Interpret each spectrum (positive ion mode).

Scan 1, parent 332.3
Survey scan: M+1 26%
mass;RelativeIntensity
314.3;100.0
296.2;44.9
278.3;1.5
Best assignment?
Ion formula probably C19H42NO3+. This scan alone may not settle the call. Estimated probability 0.83. Eluted at 37.0 min. CE 35.

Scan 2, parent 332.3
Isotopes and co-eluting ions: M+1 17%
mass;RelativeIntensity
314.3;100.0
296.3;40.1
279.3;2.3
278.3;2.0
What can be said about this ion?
Ion formula probably C19H42NO3+. This scan alone may not settle the call. Eluted at 37.0 min. CE 35.

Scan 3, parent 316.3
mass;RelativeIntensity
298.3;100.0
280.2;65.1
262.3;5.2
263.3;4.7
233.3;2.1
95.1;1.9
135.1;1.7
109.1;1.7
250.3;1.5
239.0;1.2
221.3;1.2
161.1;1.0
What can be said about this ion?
Ion formula probably C18H38NO3+. This scan alone may not settle the call. The spectrum may be mixed. Eluted at 34.6 min. CE 35.

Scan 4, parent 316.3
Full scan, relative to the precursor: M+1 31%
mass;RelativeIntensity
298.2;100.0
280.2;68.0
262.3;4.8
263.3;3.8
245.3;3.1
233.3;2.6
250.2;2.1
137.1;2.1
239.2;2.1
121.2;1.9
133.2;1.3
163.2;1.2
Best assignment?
Ion formula probably C18H38NO3+. This scan alone may not settle the call. Eluted at 34.5 min. CE 35.

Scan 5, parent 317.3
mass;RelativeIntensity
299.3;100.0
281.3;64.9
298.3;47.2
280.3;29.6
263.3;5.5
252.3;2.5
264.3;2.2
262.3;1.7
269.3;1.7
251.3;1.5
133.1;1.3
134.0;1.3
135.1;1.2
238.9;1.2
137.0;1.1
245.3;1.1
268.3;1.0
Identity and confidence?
Ion formula probably C18H38NO3+. The selected precursor is its M+1 isotope peak. Eluted at 34.5 min. CE 35.

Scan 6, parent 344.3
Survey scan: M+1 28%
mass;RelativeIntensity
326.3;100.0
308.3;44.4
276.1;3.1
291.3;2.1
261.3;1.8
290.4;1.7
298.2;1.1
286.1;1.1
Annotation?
Ion formula probably C20H42NO3+. Eluted at 37.0 min. CE 35.

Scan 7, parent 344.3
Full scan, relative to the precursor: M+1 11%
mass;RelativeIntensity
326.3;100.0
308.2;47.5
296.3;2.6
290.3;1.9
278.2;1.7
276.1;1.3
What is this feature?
Ion formula probably C20H42NO3+. Eluted at 37.0 min. CE 35.

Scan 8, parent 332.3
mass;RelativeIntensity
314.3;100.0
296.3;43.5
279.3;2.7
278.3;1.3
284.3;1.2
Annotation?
Ion formula probably C19H42NO3+. Estimated probability 0.85. Eluted at 37.0 min. CE 35.

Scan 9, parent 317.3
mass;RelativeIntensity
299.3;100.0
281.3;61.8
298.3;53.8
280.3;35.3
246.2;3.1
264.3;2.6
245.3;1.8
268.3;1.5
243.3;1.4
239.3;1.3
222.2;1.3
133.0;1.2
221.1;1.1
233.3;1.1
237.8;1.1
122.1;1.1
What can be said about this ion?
Ion formula probably C18H38NO3+. The selected precursor is its M+1 isotope peak. Eluted at 34.6 min. CE 35.

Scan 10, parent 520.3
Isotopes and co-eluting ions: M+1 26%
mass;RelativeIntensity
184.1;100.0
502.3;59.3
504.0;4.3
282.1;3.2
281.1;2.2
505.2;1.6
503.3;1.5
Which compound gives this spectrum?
Ion formula probably C26H51NO7P+. This scan alone may not settle the call. Eluted at 39.4 min. CE 35.

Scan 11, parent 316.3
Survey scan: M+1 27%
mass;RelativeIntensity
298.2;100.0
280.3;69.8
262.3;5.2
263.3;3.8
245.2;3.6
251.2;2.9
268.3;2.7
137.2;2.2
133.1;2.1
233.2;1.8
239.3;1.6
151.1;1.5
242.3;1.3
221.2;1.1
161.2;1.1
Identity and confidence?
Ion formula probably C18H38NO3+. This scan alone may not settle the call. Estimated probability 0.69. Eluted at 34.6 min. CE 35.
Possible structures for C18H37NO3 [M+H]+ (probability): Prosopine, CC(O)CCCCCCCCCCC1CCC(O)C(CO)N1: 24%; other: 76%

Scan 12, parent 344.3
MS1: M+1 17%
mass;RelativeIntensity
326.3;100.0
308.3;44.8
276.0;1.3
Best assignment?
Ion formula C20H42NO3+; adduct and structure open. This scan alone may not settle the call. Eluted at 37.0 min. CE 35.

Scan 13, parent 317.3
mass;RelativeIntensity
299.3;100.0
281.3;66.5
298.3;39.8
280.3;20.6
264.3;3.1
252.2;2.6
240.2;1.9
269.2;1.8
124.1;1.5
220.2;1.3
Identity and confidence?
Ion formula probably C18H38NO3+. The selected precursor is its M+1 isotope peak. Eluted at 34.5 min. CE 35.

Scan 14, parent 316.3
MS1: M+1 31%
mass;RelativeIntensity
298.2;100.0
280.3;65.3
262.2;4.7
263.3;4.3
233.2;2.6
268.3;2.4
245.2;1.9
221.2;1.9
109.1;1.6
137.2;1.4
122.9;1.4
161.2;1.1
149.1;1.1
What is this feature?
Ion formula probably C18H38NO3+. This scan alone may not settle the call. Eluted at 34.6 min. CE 35.

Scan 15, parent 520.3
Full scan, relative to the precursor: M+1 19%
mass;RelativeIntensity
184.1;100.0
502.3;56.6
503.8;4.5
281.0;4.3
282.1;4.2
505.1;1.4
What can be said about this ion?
Ion formula probably C26H51NO7P+. This scan alone may not settle the call. Estimated probability 0.76. Eluted at 39.4 min. CE 35.

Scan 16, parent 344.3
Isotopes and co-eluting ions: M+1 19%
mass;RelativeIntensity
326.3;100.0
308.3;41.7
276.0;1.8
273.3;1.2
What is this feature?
Ion formula C20H42NO3+; adduct and structure open. This scan alone may not settle the call. Eluted at 36.9 min. CE 35.

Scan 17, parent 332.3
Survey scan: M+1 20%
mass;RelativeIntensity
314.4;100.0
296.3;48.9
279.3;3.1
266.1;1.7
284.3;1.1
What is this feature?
Ion formula probably C19H42NO3+. This scan alone may not settle the call. Eluted at 36.9 min. CE 35.

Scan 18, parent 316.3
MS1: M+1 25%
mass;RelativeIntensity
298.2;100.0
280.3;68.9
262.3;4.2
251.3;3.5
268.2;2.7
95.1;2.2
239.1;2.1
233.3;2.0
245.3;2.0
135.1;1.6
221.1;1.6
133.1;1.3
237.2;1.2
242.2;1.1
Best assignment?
Ion formula probably C18H38NO3+. This scan alone may not settle the call. Eluted at 34.5 min. CE 35.

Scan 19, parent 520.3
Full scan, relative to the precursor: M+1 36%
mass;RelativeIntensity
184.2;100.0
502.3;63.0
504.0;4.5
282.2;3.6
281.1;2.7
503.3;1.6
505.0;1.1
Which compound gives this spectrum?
Ion formula probably C26H51NO7P+. This scan alone may not settle the call. Eluted at 39.4 min. CE 35.

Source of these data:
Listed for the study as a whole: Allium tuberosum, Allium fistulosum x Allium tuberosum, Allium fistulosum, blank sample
MS platform: LTQ-FT (Thermo Fisher Scientific)
Sample metadata: organism: Allium fistulosum; tissue: leaf; cultivar: Nissatonegi
Data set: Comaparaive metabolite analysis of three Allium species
